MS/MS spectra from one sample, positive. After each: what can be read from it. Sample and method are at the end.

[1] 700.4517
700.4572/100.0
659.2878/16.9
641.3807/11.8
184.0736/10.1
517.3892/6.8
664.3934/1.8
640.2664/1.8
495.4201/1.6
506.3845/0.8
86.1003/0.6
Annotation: Tentative composition C35H68NNaO9P+. Confidence 0.54. Retention 3.1 min.
Peak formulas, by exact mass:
- 641.3807 C32H59NaO9P+
- 700.4572 precursor

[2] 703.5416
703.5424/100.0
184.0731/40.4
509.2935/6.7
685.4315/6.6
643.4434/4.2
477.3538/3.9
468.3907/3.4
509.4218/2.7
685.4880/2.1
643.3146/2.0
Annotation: A weak lead: SM 33:2;O3, C38H75N2O7P, [M+H]+. A better scan would help confirm this. Confidence 0.67. Retention 3.1 min.
Peak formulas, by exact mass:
- 184.0731 C5H15NO4P+
- 703.5424 precursor

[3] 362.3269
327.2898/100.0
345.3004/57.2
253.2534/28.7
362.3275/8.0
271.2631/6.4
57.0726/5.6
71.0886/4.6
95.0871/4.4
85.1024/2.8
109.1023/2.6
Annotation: Probably MG 17:0, C20H40O4, as [M+NH4]+. Confidence 0.83. Retention 3.2 min.
Peak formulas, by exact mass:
- 253.2534 C17H33O+
- 271.2631 C17H35O2+
- 327.2898 C20H39O3+
- 345.3004 C20H41O4+
- 362.3275 precursor

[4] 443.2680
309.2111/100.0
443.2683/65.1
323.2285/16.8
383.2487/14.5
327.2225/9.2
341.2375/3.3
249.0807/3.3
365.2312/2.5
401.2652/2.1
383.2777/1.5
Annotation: Mass differences fit C2H4O2 to 383.2487. Ranked ion formulas (unconfirmed): C21H39N4O4S+ (87% of fragment height). Retention 3.2 min.

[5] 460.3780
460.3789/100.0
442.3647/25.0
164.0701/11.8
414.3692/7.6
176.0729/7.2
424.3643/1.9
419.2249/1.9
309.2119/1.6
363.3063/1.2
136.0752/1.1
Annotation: Tentative composition C29H50NO3+. This ion alone may not settle the call. Retention 3.2 min.

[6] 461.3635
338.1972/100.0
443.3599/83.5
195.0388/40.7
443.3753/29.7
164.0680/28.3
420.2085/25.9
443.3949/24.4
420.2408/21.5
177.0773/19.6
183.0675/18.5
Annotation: Tentative composition C29H49O4+. A better scan would help confirm this. Retention 3.2 min.

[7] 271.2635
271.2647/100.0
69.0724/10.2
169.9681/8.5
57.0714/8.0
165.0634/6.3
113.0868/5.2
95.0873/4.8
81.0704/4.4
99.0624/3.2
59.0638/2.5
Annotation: C17H35O2+; most likely C17H34O2 as [M+H]+. No structure assigned. Retention 3.2 min.

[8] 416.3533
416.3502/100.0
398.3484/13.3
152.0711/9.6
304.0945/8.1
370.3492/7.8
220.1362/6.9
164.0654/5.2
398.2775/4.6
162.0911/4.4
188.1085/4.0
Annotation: Tentative composition C27H46NO2+. Retention 3.2 min.

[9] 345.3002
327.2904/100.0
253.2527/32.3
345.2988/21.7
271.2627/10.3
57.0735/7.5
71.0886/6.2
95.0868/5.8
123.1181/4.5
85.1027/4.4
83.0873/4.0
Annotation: Probably MG 17:0, C20H40O4, as [M+H]+. A better scan would help confirm this. Confidence 0.73. Retention 3.2 min.
Peak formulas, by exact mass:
- 253.2527 C17H33O+
- 271.2627 C17H35O2+
- 327.2904 C20H39O3+
- 345.2988 precursor

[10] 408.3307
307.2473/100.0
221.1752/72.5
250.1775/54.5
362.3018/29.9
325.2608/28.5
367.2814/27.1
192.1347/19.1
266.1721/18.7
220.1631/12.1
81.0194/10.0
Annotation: Ranked ion formulas (unconfirmed): C21H46NO6+ (61% of fragment height). Retention 3.3 min.

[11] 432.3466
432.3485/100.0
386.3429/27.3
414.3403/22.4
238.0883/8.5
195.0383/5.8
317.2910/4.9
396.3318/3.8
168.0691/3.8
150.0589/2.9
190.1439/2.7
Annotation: Tentative composition C27H46NO3+. Retention 3.3 min.

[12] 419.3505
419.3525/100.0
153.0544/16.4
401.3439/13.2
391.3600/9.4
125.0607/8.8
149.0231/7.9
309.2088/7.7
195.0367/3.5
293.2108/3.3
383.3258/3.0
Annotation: Tentative composition C27H47O3+. Retention 3.3 min.

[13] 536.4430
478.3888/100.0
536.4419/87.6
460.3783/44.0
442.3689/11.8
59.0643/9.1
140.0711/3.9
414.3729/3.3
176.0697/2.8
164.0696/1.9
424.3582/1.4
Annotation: Ranked ion formulas (unconfirmed): C31H58N3O4+ (75% of fragment height). Retention 3.3 min.

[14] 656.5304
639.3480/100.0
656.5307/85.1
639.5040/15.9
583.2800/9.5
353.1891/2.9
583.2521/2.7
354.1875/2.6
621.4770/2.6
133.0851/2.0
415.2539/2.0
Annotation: Tentative composition C34H74NO10+. Retention 3.4 min.

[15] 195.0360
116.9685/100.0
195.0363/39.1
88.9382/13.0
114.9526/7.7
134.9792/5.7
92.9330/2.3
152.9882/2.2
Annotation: Reads as inorganic or metal-containing ion. Confidence 0.80. Retention 3.4 min.

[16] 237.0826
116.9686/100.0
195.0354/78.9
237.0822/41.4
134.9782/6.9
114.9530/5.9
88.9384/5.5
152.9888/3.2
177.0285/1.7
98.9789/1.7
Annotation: Probably not a sample metabolite as such: calcium adduct ion, CaC8H21O3S+. Confidence 0.93. Retention 3.4 min.

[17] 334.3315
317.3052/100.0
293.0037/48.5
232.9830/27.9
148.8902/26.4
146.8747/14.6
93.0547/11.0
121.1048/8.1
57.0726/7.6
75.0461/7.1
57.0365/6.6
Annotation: A weak lead: MG O-16:0, C19H40O3, [M+NH4]+. Retention 3.4 min.

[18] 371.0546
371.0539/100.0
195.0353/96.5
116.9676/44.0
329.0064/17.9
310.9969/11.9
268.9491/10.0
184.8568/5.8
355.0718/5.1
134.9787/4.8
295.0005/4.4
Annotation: Reads as metal adduct ion. Confidence 0.78. Retention 3.4 min.

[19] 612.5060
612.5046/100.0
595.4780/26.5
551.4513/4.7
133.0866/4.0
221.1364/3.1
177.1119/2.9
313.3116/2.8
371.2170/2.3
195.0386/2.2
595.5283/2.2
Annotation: Tentative composition C32H70NO9+. Confidence 0.52. Retention 3.4 min.
Possible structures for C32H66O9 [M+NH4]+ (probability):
- CCCCCCCCCCCCCCCCOCCOCCOCCOCCOCCOCCOCCOCCO 0.39
- not listed 0.61
Peak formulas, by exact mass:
- 313.3116 C20H41O2+
- 551.4513 C30H63O8+
- 595.4780 C32H67O9+
- 612.5046 precursor

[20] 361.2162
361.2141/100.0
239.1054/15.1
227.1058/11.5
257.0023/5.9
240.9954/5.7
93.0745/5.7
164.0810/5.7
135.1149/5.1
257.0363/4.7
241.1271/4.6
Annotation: Unassigned. Retention 3.4 min.

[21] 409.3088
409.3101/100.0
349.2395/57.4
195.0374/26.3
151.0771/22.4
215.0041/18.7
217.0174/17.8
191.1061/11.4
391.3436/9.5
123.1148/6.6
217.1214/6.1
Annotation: Unknown. Retention 3.5 min.

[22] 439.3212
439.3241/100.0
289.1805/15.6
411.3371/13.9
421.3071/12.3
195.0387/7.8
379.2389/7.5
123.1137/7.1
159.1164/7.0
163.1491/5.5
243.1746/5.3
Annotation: Low-mass fragments fit 163.1491 C12H19+, 159.1164 C12H15+. Retention 3.5 min.

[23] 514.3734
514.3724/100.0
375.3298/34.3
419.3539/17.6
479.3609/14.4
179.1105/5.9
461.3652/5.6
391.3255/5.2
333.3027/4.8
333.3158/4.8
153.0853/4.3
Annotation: Tentative composition C28H52NO7+. A better scan would help confirm this. Retention 3.5 min.

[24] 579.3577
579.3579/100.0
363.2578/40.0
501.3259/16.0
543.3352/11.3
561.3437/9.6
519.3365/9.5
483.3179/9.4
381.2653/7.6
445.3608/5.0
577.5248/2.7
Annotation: Mass differences fit 2 H2O to 543.3352, C2H4O2 to 519.3365. Ranked ion formulas (unconfirmed): C30H51N4O5S+ (86% of fragment height). Retention 3.5 min.

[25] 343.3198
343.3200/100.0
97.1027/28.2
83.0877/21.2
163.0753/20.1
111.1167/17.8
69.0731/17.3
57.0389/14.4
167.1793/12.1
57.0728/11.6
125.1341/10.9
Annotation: Tentative composition C21H43O3+. A better scan would help confirm this. Retention 3.5 min.

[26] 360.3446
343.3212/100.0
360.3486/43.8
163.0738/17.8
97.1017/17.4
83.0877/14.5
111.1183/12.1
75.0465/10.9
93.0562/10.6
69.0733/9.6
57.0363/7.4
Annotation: Low-mass fragments fit 97.1017 C7H13+. Retention 3.6 min.

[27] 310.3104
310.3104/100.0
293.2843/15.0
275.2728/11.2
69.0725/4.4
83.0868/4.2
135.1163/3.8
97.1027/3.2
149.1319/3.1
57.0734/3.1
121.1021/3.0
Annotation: Probably FA 20:1 amide, C20H39NO, as [M+H]+. Confidence 0.76. Retention 3.6 min.
Peak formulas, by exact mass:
- 121.1021 C9H13+
- 135.1163 C10H15+
- 149.1319 C11H17+
- 275.2728 C20H35+
- 293.2843 C20H37O+
- 310.3104 precursor

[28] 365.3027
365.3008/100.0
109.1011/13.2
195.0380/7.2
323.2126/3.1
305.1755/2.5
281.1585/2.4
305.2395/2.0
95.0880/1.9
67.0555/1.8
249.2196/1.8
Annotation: The ion is C21H42NaO3+. This ion alone may not settle the call. Retention 3.6 min.

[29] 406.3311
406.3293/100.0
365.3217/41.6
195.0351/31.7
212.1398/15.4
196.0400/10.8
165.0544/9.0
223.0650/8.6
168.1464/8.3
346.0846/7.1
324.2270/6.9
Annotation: Unassigned. Retention 3.6 min.

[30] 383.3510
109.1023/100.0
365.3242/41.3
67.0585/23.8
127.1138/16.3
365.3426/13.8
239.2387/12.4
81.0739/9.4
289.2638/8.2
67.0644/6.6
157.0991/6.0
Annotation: Tentative composition C24H47O3+. A better scan would help confirm this. Confidence 0.79. Retention 3.7 min.
Peak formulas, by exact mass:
- 109.1023 C8H13+
- 365.3426 C24H45O2+

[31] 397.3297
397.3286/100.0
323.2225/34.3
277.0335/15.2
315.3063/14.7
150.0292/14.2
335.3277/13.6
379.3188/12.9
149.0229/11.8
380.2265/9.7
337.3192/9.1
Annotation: Mass differences fit H2O to 379.3188. Low-mass fragments fit 150.0292 C6H4N3O2+. Retention 3.7 min.

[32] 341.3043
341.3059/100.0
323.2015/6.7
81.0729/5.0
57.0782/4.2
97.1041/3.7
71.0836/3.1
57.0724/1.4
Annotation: Tentative composition C21H41O3+. Retention 3.7 min.

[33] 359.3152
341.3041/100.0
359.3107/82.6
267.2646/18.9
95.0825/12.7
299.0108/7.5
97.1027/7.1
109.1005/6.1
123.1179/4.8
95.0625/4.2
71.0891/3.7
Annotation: Mass differences fit H2O to 341.3041. Ranked ion formulas (unconfirmed): C21H43O4+ (40% of fragment height). Top candidate: [M+H]+ of C21H42O4. If C21H43O4+: fragments: 341.3041 C21H41O3+, 123.1179 C9H15+, 109.1005 C8H13+. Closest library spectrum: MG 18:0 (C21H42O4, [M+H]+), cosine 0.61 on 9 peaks; too weak to name it. Retention 3.7 min.

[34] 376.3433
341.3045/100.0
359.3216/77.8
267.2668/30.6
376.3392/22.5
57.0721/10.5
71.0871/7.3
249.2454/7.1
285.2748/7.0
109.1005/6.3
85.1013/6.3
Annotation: Tentative composition C21H46NO4+. This ion alone may not settle the call. Retention 3.7 min.

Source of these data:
Species named by the depositors: Homo sapiens/Rattus norvegicus
Method: QTOF positive mode
Study: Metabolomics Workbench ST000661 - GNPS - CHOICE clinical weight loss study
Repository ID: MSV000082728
